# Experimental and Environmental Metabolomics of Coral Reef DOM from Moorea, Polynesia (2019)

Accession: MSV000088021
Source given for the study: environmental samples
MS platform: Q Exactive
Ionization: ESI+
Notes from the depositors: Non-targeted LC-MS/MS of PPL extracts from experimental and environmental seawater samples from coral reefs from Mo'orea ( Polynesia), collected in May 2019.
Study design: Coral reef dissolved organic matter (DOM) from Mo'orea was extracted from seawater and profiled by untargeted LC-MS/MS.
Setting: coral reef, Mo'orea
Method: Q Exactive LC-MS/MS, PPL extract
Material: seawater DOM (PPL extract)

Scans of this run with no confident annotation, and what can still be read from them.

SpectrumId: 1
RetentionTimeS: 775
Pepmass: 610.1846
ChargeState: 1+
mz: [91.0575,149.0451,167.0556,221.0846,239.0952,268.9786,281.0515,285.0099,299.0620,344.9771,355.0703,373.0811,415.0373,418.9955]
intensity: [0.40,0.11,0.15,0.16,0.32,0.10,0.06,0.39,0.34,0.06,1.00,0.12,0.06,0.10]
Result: Likely siloxane background ion.

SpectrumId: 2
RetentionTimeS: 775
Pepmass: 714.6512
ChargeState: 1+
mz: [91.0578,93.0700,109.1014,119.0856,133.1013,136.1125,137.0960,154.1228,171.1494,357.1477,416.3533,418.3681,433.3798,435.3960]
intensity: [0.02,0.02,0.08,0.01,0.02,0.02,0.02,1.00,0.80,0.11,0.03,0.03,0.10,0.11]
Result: Fragments with one fitting formula: 171.1494 C9H19N2O+, 154.1228 C9H16NO+, 109.1014 C8H13+. Candidate ion formulas, none certain: C45H84N3O3+ (score 0.26, explains 91%). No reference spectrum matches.

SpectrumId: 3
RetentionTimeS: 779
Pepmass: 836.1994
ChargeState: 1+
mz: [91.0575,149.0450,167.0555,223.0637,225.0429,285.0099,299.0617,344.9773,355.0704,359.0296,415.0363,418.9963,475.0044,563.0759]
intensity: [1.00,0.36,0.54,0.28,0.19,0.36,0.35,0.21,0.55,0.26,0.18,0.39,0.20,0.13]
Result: Likely siloxane background ion.

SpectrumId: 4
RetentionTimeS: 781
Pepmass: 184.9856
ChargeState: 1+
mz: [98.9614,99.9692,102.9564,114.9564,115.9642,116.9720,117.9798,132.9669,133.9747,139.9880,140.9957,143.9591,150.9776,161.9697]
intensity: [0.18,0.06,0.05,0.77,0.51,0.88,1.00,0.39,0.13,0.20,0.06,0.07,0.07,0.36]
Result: Likely inorganic or metal-containing ion.

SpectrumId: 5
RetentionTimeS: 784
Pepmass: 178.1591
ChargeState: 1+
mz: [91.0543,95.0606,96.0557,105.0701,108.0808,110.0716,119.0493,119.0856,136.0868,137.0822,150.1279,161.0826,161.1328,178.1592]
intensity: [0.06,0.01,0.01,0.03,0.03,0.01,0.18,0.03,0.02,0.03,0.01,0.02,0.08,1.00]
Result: C12H20N+; most likely C12H19N as [M+H]+. No structure assigned.

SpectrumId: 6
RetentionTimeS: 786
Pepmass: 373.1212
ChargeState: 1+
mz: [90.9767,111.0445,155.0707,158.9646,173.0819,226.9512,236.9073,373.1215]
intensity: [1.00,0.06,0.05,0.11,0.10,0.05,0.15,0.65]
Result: Fragments with one fitting formula: 173.0819 C9H9N4+, 155.0707 C8H11O3+, 111.0445 C6H7O2+. No confident formula. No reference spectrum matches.

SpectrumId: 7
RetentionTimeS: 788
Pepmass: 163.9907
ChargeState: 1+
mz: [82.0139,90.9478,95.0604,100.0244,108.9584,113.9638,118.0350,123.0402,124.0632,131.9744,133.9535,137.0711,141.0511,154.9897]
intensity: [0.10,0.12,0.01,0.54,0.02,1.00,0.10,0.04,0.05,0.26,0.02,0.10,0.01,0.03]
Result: Likely iron adduct ion: FeC5H6N3+.

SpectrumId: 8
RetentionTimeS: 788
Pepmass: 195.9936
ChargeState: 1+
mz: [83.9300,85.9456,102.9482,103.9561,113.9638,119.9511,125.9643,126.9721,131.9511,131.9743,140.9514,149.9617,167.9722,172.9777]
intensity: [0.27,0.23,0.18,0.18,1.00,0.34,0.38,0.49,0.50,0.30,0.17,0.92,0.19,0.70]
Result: Likely inorganic or metal-containing ion.

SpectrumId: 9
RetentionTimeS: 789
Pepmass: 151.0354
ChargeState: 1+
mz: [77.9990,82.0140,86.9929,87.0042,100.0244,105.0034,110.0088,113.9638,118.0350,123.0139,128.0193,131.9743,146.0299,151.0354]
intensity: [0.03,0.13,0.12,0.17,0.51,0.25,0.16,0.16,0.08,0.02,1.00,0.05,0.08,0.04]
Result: Likely magnesium adduct ion: MgC5H7N2O2+.

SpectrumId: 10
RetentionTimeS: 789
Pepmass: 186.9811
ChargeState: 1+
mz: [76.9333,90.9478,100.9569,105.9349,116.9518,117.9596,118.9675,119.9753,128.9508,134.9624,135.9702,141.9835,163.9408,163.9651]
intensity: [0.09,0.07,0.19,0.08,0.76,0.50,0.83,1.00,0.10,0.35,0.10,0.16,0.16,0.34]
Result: Likely inorganic or metal-containing ion.

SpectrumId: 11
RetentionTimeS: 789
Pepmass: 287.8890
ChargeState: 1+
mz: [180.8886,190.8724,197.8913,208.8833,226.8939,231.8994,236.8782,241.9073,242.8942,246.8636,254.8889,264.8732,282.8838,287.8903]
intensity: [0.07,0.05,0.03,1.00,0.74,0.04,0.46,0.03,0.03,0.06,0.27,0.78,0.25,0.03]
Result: Likely inorganic or metal-containing ion.

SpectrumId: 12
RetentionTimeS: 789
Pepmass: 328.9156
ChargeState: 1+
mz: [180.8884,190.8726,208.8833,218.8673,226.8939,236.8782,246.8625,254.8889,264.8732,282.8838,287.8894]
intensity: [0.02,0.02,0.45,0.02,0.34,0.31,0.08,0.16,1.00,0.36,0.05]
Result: Likely inorganic or metal-containing ion.

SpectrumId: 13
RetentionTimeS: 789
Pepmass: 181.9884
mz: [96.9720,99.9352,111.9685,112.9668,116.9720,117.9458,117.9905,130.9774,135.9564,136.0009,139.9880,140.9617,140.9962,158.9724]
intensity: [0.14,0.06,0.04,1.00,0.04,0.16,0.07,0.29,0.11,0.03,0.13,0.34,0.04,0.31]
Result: Likely inorganic or metal-containing ion.

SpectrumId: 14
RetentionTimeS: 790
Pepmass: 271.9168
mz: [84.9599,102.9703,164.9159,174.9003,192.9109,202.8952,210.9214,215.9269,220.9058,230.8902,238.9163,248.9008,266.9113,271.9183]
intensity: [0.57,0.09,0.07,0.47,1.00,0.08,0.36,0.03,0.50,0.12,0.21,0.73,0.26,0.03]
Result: Likely inorganic or metal-containing ion.

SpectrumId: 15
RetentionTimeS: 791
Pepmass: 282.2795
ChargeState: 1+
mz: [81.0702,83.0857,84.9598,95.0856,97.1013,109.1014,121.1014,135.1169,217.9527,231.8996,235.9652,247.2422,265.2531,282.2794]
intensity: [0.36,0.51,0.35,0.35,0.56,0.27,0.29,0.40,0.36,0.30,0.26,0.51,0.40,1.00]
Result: C18H36NO+; most likely C18H35NO as [M+H]+. No structure assigned. Likely class: Fatty Acyls.
Assigned peaks: 282.2794 C18H36NO+ (precursor); 265.2531 C18H33O+ (NH3 lost); 247.2422 C18H31+ (H2O + NH3 lost); 135.1169 C10H15+; 121.1014 C9H13+; 109.1014 C8H13+; 97.1013 C7H13+; 95.0856 C7H11+; 83.0857 C6H11+; 81.0702 C6H9+

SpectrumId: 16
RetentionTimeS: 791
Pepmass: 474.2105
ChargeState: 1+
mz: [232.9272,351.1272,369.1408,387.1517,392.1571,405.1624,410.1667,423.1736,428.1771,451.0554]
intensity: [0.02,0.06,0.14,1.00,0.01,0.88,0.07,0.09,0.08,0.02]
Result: Tentative composition C20H37KNO9+. This ion alone may not settle the call. Much of the strong signal is not assigned to this ion.

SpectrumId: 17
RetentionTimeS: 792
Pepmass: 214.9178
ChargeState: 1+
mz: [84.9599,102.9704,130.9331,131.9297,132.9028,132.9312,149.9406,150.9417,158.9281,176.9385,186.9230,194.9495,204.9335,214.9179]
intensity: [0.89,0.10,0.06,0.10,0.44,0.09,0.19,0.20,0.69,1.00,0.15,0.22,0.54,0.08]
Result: Likely inorganic or metal-containing ion.

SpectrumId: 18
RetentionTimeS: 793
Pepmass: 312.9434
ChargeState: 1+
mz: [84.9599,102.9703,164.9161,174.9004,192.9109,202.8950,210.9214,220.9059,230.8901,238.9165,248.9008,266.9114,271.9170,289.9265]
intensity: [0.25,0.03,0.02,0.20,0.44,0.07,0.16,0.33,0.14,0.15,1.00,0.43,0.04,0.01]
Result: Likely inorganic or metal-containing ion.

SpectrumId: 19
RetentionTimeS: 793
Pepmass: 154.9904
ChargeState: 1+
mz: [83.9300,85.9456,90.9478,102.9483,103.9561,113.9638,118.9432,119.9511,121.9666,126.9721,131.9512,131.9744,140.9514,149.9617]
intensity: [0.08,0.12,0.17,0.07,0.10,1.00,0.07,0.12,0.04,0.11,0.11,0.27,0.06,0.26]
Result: Likely inorganic or metal-containing ion.

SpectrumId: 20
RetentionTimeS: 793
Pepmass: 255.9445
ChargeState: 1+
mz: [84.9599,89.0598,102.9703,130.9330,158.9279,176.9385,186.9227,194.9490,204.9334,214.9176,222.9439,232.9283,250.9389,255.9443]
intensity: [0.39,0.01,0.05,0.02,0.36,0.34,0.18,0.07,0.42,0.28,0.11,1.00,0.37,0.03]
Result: Likely inorganic or metal-containing ion.

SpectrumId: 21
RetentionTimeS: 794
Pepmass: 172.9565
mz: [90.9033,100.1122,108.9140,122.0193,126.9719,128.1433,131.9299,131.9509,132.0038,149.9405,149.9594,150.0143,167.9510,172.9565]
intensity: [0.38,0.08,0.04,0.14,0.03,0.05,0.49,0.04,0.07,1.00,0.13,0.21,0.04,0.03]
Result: Likely inorganic or metal-containing ion.

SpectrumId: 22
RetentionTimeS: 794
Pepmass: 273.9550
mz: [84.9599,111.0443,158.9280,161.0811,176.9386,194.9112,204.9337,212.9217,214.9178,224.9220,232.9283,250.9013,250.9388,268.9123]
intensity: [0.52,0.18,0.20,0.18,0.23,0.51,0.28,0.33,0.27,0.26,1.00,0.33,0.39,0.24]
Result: Likely inorganic or metal-containing ion.

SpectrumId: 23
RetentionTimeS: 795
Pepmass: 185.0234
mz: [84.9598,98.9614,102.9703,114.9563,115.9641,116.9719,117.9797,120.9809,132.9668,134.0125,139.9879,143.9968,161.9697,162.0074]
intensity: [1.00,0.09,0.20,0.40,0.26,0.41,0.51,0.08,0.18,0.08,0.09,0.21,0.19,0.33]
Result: Likely inorganic or metal-containing ion.

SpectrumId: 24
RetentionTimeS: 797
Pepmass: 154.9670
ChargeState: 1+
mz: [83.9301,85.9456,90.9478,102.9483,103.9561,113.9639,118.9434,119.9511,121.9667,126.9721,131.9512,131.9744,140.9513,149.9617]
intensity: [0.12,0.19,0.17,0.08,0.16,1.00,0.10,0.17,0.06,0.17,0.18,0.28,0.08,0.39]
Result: Likely inorganic or metal-containing ion.

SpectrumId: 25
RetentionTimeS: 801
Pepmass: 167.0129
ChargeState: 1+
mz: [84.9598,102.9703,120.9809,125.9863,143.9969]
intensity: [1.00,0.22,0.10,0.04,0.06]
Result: Likely inorganic or metal-containing ion.

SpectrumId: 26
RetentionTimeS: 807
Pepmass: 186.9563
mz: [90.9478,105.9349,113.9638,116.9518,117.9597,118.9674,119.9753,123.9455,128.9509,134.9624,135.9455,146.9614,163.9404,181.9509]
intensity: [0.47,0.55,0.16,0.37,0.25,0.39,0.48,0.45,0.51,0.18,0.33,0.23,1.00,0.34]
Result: Likely inorganic or metal-containing ion.

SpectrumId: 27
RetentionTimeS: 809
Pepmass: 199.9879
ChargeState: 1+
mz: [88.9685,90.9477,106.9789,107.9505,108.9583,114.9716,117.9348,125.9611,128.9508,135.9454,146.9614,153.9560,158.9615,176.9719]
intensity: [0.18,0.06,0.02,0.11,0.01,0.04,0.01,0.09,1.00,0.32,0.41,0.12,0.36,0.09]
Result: Likely inorganic or metal-containing ion.

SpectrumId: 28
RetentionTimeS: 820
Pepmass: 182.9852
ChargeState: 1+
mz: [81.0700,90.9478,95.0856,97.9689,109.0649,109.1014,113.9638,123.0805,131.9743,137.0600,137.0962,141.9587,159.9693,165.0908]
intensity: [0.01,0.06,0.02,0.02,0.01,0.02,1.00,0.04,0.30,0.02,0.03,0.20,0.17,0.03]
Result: Likely iron adduct ion: FeC5H7N2O2+. A better scan would help confirm this.

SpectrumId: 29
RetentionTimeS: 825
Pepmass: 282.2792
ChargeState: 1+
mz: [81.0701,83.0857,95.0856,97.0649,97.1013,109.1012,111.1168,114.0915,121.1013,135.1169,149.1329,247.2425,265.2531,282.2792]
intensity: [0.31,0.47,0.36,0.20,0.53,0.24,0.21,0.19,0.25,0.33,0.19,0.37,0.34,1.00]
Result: A weak lead: FA 18:1 amide, C18H35NO, [M+H]+.
Assigned peaks: 282.2792 C18H36NO+ (precursor); 265.2531 C18H33O+ (NH3 lost); 247.2425 C18H31+ (H2O + NH3 lost); 149.1329 C11H17+; 135.1169 C10H15+; 121.1013 C9H13+; 114.0915 C6H12NO+; 111.1168 C8H15+; 109.1012 C8H13+; 97.1013 C7H13+; 97.0649 C6H9O+; 95.0856 C7H11+; 83.0857 C6H11+; 81.0701 C6H9+
